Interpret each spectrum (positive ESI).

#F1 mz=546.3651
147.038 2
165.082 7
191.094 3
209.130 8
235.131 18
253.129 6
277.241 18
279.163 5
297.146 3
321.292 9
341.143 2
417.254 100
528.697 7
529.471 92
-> The ion is C28H52NO9+. A better scan would help confirm this. Much of the strong signal is not assigned to this ion. Retention 15.9 min.

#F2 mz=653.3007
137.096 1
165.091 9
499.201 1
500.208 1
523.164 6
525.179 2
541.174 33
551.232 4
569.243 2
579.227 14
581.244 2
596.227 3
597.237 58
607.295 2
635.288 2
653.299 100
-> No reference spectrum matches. Formula candidates: C29H49O16+, score 0.83. If right, neutral C29H48O16, [M+H]+. Assuming C29H49O16+: fragments: 597.237 C25H41O16+, 579.227 C25H39O15+, 551.232 C24H39O14+, 541.174 C21H33O16+, 523.164 C21H31O15+, 165.091 C10H13O2+. Precursor loses C4H8 to 597.237. Retention 16.1 min.

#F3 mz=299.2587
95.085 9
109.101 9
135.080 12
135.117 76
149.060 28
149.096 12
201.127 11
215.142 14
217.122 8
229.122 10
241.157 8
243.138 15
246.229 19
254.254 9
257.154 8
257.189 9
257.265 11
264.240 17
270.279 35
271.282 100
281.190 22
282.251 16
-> The ion is C18H35O3+. A better scan would help confirm this. Retention 16.1 min.

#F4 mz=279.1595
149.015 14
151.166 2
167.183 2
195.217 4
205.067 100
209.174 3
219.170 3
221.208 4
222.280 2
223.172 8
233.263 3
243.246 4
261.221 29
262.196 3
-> The ion is C16H23O4+. A better scan would help confirm this. Much of the strong signal is not assigned to this ion. Retention 16.2 min.

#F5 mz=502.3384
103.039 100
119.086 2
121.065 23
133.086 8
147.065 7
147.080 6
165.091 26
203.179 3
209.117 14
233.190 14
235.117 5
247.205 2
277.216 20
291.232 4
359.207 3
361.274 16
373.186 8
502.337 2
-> Tentatively CC(C)(C)CC(C)(C)c1ccc(OCCOCCOCCOCCOCCOCC(=O)O)cc1 or a related isomer (C26H44O8, [M+NH4]+). Retention 16.4 min.
Structure candidates for C26H44O8 [M+NH4]+, most likely first: CC(C)(C)CC(C)(C)c1ccc(OCCOCCOCCOCCOCCOCC(=O)O)cc1: 0.39; CCCCCC(C)(C)c1ccc(OCCOCCOCCOCCOCCOCC(=O)O)cc1: 0.05; CCCCCCCCc1ccc(OCCOCCOCCOCCOCCOCC(=O)O)cc1: 0.04; none of these: 0.52
Annotated peaks: 502.337: C26H48NO8+ precursor; 373.186: C18H29O8+; 361.274: C23H37O3+; 277.216: C18H29O2+; 235.117: C10H19O6+; 233.190: C16H25O+; 209.117: C12H17O3+; 165.091: C10H13O2+; 147.080: C10H11O+; 147.065: C6H11O4+; 133.086: C6H13O3+; 121.065: C8H9O+; 103.039: C4H7O3+

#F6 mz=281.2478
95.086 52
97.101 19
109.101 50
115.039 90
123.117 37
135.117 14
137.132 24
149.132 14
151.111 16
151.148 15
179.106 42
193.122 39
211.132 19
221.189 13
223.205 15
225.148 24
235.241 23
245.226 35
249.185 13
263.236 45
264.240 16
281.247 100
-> The ion is C18H33O2+. Retention 16.4 min.
Annotated peaks: 281.247: C18H33O2+ precursor; 263.236: C18H31O+ (loss of H2O); 245.226: C18H29+ (loss of 2 H2O); 235.241: C17H31+ (loss of CH2O2); 223.205: C15H27O+ (loss of C3H6O); 221.189: C15H25O+ (loss of C3H8O); 151.148: C11H19+; 151.111: C10H15O+; 149.132: C11H17+; 137.132: C10H17+; 135.117: C10H15+; 123.117: C9H15+; 109.101: C8H13+; 97.101: C7H13+; 95.086: C7H11+

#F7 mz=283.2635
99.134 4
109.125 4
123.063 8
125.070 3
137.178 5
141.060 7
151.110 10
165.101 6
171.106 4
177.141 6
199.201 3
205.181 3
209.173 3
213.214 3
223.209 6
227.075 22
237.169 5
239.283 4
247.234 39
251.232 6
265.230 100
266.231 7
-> Tentative composition C18H35O2+. Much of the strong signal is not assigned to this ion. Retention 16.5 min.

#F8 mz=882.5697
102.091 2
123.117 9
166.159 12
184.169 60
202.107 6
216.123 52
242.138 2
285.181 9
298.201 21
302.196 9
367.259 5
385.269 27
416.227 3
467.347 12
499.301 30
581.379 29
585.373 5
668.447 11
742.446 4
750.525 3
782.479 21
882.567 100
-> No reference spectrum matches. Formula: undetermined. Fragments with one fitting formula: 166.159 C11H20N+, 123.117 C9H15+. Retention 16.6 min.

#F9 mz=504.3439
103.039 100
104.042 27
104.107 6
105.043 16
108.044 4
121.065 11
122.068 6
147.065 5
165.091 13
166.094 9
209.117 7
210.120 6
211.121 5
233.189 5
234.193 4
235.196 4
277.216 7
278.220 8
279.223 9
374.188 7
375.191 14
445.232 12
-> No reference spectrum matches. Formula: undetermined. Fragments with one fitting formula: 104.107 C5H14NO+, 103.039 C4H7O3+. Retention 16.8 min.

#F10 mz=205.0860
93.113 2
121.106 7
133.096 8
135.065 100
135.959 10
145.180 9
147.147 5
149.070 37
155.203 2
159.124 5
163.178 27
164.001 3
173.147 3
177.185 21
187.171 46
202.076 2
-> Tentative composition C12H13O3+. A better scan would help confirm this. Much of the strong signal is not assigned to this ion. Retention 16.9 min.

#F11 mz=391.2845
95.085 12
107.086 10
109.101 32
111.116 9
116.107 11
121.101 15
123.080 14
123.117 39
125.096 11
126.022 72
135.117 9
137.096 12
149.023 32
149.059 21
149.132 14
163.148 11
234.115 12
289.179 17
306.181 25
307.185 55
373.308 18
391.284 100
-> Tentative composition C24H39O4+. Retention 16.9 min.
Annotated peaks: 391.284: C24H39O4+ precursor; 306.181: C18H26O4+•; 289.179: C18H25O3+; 163.148: C12H19+; 149.132: C11H17+; 149.059: C9H9O2+; 149.023: C8H5O3+; 137.096: C9H13O+; 135.117: C10H15+; 125.096: C8H13O+; 123.117: C9H15+; 123.080: C8H11O+; 121.101: C9H13+; 111.116: C8H15+; 109.101: C8H13+; 107.086: C8H11+; 95.085: C7H11+

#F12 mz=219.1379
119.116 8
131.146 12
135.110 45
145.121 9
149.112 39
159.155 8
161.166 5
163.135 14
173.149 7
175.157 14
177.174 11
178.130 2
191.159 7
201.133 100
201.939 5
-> The ion is C14H19O2+. A better scan would help confirm this. Much of the strong signal is not assigned to this ion. Retention 17.0 min.

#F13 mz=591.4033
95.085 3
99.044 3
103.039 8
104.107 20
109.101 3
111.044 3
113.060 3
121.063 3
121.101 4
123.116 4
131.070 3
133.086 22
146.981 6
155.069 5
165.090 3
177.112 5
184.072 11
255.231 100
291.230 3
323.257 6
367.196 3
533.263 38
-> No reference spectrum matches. Formula: undetermined. Fragments with one fitting formula: 104.107 C5H14NO+, 103.039 C4H7O3+. Retention 17.4 min.

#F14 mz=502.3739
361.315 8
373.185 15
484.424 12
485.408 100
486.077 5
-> The ion is C27H52NO7+. A better scan would help confirm this. Much of the strong signal is not assigned to this ion. Retention 17.6 min.

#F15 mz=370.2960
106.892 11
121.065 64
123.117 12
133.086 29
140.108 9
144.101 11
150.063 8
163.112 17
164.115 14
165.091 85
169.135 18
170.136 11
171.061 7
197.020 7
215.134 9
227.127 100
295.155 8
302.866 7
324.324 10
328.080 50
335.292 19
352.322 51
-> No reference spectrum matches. Formula candidates: C21H40NO4+, score 0.60. Assuming C21H40NO4+: assigned ions: 227.127 C12H19O4+, 165.091 C10H13O2+, 163.112 C11H15O+, 123.117 C9H15+, 121.065 C8H9O+. Retention 17.8 min.

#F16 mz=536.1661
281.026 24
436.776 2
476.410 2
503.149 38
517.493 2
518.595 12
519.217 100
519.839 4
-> Reads as siloxane background ion. A better scan would help confirm this. Retention 17.9 min.

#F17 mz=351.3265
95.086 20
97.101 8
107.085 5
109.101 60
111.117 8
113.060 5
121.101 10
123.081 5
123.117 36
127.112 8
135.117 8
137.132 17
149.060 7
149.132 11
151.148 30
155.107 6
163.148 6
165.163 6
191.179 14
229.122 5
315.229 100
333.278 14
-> Likely formula C23H42O2 ([M+H]+, ion C23H43O2+). Retention 17.9 min.
Annotated peaks: 191.179: C14H23+; 165.163: C12H21+; 163.148: C12H19+; 155.107: C9H15O2+; 151.148: C11H19+; 149.132: C11H17+; 137.132: C10H17+; 135.117: C10H15+; 127.112: C8H15O+; 123.117: C9H15+; 123.081: C8H11O+; 121.101: C9H13+; 113.060: C6H9O2+; 111.117: C8H15+; 109.101: C8H13+; 107.085: C8H11+; 97.101: C7H13+; 95.086: C7H11+

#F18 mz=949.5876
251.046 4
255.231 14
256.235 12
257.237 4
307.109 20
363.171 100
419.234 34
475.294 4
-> Tentative composition C56H87O8P2+. Retention 17.9 min.
Structure candidates for C28H43O4P [2M+H]+, most likely first: bis(2,4-ditert-butylphenyl) hydrogen phosphate, CC(C)(C)c1ccc(OP(=O)(O)Oc2ccc(C(C)(C)C)cc2C(C)(C)C)c(C(C)(C)C)c1: 0.30; bis(2,6-ditert-butylphenyl) hydrogen phosphate, CC(C)(C)c1cccc(C(C)(C)C)c1OP(=O)(O)Oc1c(C(C)(C)C)cccc1C(C)(C)C: 0.08; bis(2,3-ditert-butylphenyl) hydrogen phosphate, CC(C)(C)c1cccc(OP(=O)(O)Oc2cccc(C(C)(C)C)c2C(C)(C)C)c1C(C)(C)C: 0.04; none of these: 0.58
Annotated peaks: 255.231: C16H31O2+

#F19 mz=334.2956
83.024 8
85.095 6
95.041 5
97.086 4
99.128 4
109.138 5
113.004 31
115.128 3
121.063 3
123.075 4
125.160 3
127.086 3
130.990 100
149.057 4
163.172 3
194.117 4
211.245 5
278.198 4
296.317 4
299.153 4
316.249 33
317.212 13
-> Tentative composition C18H40NO4+. A better scan would help confirm this. Much of the strong signal is not assigned to this ion. Retention 18.3 min.

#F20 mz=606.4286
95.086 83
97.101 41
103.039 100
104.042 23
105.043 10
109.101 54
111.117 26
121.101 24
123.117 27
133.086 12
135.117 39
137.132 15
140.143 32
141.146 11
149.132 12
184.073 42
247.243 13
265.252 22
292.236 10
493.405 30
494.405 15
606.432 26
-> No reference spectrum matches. Formula: undetermined. Fragments with one fitting formula: 149.132 C11H17+, 140.143 C9H18N+, 137.132 C10H17+, 135.117 C10H15+, 133.086 C6H13O3+, 123.117 C9H15+, 121.101 C9H13+, 111.117 C8H15+, 109.101 C8H13+, 103.039 C4H7O3+, 97.101 C7H13+, 95.086 C7H11+. Retention 18.3 min.

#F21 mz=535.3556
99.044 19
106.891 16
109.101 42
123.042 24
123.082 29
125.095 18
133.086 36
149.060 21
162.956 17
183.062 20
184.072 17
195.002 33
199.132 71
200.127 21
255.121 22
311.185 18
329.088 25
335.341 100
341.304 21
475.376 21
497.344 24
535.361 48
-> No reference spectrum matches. Formula: undetermined. Fragments with one fitting formula: 133.086 C6H13O3+, 109.101 C8H13+. Retention 18.5 min.

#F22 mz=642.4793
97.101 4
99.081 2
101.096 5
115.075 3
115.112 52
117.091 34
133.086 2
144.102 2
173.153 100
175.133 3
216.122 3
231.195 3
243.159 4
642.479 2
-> Likely formula C32H64O11 ([M+NH4]+, ion C32H68NO11+). Retention 18.6 min.
Annotated peaks: 642.479: C32H68NO11+ precursor; 173.153: C10H21O2+; 117.091: C6H13O2+; 115.112: C7H15O+; 101.096: C6H13O+; 97.101: C7H13+

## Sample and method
Organism: Homo sapiens
MS platform: LTQ Orbitrap Velos
Preparation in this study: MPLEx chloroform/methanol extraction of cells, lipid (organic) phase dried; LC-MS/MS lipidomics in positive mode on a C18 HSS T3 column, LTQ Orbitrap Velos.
Sample metadata: time: 36 h; treatment: icMERS-CoV infection; material: primary lung fibroblasts; method: lipidomics LC-MS/MS, HSST3 column, positive mode
Dataset: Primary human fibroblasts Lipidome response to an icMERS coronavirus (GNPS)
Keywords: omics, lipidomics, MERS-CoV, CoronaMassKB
